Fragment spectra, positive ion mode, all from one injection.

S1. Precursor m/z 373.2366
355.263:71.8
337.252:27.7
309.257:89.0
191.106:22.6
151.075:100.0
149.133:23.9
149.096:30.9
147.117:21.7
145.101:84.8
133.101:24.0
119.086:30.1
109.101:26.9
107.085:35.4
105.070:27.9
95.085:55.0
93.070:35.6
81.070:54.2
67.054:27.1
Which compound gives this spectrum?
Tentatively 9'-carboxy-gamma-tocotrienol, CC(=CCCC1(C)CCc2cc(O)c(C)c(C)c2O1)CCC=C(C)C(=O)O or a related isomer (C23H32O4, [M+H]+). It comes off at 423 s.
Structure candidates for C23H32O4 [M+H]+, most likely first: 9'-carboxy-gamma-tocotrienol, CC(=CCCC1(C)CCc2cc(O)c(C)c(C)c2O1)CCC=C(C)C(=O)O (0.43); COc1cc(C)c2c(c1)CCC(C)(CCC=C(C)CC=CC(C)C(=O)O)O2 (0.12); COc1cc(C)c2c(c1)CCC(C)(CC(=O)C=C(C)CCC=C(C)CO)O2 (0.05); other (0.40)
Peak assignments: 67.054: C5H7+; 81.070: C6H9+; 93.070: C7H9+; 95.085: C7H11+; 105.070: C8H9+; 107.085: C8H11+; 109.101: C8H13+; 119.086: C9H11+; 133.101: C10H13+; 145.101: C11H13+; 147.117: C11H15+; 149.096: C10H13O+; 149.133: C11H17+; 151.075: C9H11O2+; 191.106: C12H15O2+

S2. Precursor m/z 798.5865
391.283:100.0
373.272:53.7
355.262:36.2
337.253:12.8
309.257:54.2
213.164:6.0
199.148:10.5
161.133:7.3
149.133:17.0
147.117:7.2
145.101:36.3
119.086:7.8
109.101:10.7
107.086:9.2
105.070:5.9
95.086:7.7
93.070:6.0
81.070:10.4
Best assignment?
[2M+NH4]+ of C24H38O4; probably 12-Ketolithocholic acid, CC(CCC(=O)O)C1CCC2C3CCC4CC(O)CCC4(C)C3CC(=O)C12C or a near isomer. Likely class: Steroids and steroid derivatives. This ion alone may not settle the call. It comes off at 423 s.
Peak assignments: 81.070: C6H9+; 93.070: C7H9+; 95.086: C7H11+; 105.070: C8H9+; 107.086: C8H11+; 109.101: C8H13+; 119.086: C9H11+; 145.101: C11H13+; 147.117: C11H15+; 149.133: C11H17+; 161.133: C12H17+; 199.148: C15H19+; 213.164: C16H21+; 309.257: C23H33+; 337.253: C24H33O+; 355.262: C24H35O2+; 373.272: C24H37O3+; 391.283: C24H39O4+

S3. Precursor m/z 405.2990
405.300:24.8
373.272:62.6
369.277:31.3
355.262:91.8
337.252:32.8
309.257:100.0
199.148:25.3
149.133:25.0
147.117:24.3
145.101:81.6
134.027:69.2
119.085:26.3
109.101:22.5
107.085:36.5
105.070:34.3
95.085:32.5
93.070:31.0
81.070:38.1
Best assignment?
[M+H]+ of C25H40O4; probably methyl (3alpha)-3-hydroxy-12-oxocholan-24-oate, COC(=O)CCC(C)C1CCC2C3CCC4CC(O)CCC4(C)C3CC(=O)C12C or a near isomer. Likely class: Steroids and steroid derivatives. It comes off at 424 s.
Structure candidates for C25H40O4 [M+H]+, most likely first: methyl (3alpha)-3-hydroxy-12-oxocholan-24-oate, COC(=O)CCC(C)C1CCC2C3CCC4CC(O)CCC4(C)C3CC(=O)C12C (0.33); COC1CCC2(C)C(CCC3C2CC(=O)C2(C)C(C(C)CCC(=O)O)CCC32)C1 (0.08); COC(=O)CCC(C)C1CCC2C3CCC4CCCCC4(C)C3C(O)C(=O)C12C (0.05); other (0.54)
Peak assignments: 81.070: C6H9+; 93.070: C7H9+; 95.085: C7H11+; 105.070: C8H9+; 107.085: C8H11+; 109.101: C8H13+; 119.085: C9H11+; 145.101: C11H13+; 147.117: C11H15+; 149.133: C11H17+; 199.148: C15H19+; 309.257: C23H33+; 337.252: C24H33O+; 355.262: C24H35O2+; 369.277: C25H37O2+; 373.272: C24H37O3+; 405.300: precursor

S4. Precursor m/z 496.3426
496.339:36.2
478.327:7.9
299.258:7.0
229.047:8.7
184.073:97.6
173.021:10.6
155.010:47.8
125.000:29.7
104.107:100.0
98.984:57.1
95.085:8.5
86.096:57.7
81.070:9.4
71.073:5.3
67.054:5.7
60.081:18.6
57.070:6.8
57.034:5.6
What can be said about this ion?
Small ions: 104.107 C5H14NO+, 95.085 C7H11+, 86.096 C5H12N+, 81.070 C6H9+, 67.054 C5H7+, 60.081 C3H10N+, 57.070 C4H9+, 57.034 C3H5O+. Ranked ion formulas (unconfirmed): C26H51NNaO4S+ 0.10. It comes off at 433 s.

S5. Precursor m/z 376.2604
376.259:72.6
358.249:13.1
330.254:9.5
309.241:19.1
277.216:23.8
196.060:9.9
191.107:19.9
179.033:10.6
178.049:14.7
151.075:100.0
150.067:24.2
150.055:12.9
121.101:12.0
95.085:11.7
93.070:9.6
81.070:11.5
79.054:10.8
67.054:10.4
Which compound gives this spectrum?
Ion formula probably C21H34N3O3+. It comes off at 441 s.
Peak assignments: 67.054: C5H7+; 79.054: C6H7+; 81.070: C6H9+; 93.070: C7H9+; 95.085: C7H11+; 121.101: C9H13+; 150.055: C8H8NO2+; 150.067: C9H10O2+•; 151.075: C9H11O2+; 178.049: C9H8NO3+; 191.107: C12H15O2+; 277.216: C18H29O2+; 309.241: C19H33O3+; 330.254: C20H32N3O+; 358.249: C21H32N3O2+; 376.259: precursor

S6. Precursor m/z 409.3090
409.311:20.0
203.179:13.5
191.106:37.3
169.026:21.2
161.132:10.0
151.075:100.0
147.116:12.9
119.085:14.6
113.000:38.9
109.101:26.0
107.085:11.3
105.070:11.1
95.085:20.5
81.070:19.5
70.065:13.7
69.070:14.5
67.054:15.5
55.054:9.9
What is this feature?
Small ions: 161.132 C12H17+, 147.116 C11H15+, 119.085 C9H11+, 109.101 C8H13+, 107.085 C8H11+, 105.070 C8H9+, 95.085 C7H11+, 81.070 C6H9+, 70.065 C4H8N+, 69.070 C5H9+, 67.054 C5H7+, 55.054 C4H7+. It comes off at 490 s.

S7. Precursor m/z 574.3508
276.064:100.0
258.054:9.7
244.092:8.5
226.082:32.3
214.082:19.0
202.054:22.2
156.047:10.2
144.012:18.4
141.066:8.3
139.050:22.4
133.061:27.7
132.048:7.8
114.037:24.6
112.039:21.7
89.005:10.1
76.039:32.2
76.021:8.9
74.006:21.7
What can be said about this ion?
Small ions: 141.066 C6H9N2O2+, 139.050 C6H7N2O2+, 112.039 C5H6NO2+, 76.039 C2H6NO2+. It comes off at 490 s.

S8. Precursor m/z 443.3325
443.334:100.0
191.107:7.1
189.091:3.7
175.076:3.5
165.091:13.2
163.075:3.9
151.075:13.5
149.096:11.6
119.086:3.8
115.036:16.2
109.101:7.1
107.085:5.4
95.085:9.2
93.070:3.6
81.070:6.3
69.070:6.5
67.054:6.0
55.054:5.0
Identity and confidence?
Small ions: 165.091 C10H13O2+, 149.096 C10H13O+, 119.086 C9H11+, 109.101 C8H13+, 107.085 C8H11+, 95.085 C7H11+, 93.070 C7H9+, 81.070 C6H9+, 69.070 C5H9+, 67.054 C5H7+, 55.054 C4H7+. It comes off at 490 s.

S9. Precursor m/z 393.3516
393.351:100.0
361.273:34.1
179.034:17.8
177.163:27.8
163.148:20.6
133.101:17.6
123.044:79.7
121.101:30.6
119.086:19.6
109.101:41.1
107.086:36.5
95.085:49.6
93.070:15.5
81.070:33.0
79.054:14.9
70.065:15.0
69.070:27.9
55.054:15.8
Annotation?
Small ions: 163.148 C12H19+, 133.101 C10H13+, 123.044 C7H7O2+, 121.101 C9H13+, 119.086 C9H11+, 109.101 C8H13+, 107.086 C8H11+, 95.085 C7H11+, 93.070 C7H9+, 81.070 C6H9+, 79.054 C6H7+, 70.065 C4H8N+, 69.070 C5H9+, 55.054 C4H7+. It comes off at 494 s.

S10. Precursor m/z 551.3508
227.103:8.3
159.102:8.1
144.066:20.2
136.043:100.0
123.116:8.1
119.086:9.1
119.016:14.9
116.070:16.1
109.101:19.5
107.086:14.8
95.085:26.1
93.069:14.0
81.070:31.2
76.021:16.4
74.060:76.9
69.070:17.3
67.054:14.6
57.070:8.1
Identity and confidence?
Ion formula probably C30H51N2O5S+. It comes off at 503 s.
Peak assignments: 57.070: C4H9+; 67.054: C5H7+; 69.070: C5H9+; 74.060: C3H8NO+; 76.021: C2H6NS+; 81.070: C6H9+; 93.069: C7H9+; 95.085: C7H11+; 107.086: C8H11+; 109.101: C8H13+; 116.070: C5H10NO2+; 119.016: C4H7O2S+; 119.086: C9H11+; 123.116: C9H15+; 136.043: C4H10NO2S+; 144.066: C6H10NO3+; 159.102: C8H15O3+; 227.103: C10H15N2O4+

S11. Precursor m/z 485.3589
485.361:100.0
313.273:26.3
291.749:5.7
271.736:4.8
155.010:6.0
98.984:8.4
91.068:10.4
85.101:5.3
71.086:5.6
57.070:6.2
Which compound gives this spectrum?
Small ions: 85.101 C6H13+, 71.086 C5H11+, 57.070 C4H9+. It comes off at 518 s.

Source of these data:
Organism: Mus musculus
Mass spectrometer: Q Exactive
Study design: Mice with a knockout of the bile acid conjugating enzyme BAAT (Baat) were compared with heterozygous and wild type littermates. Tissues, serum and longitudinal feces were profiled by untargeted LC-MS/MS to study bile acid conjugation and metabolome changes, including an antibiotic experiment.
Genotype: heterozygous Baat knockout
Extract: 70% methanol
Material: feces
Title: BAAT knockout mouse metabolome
Accession: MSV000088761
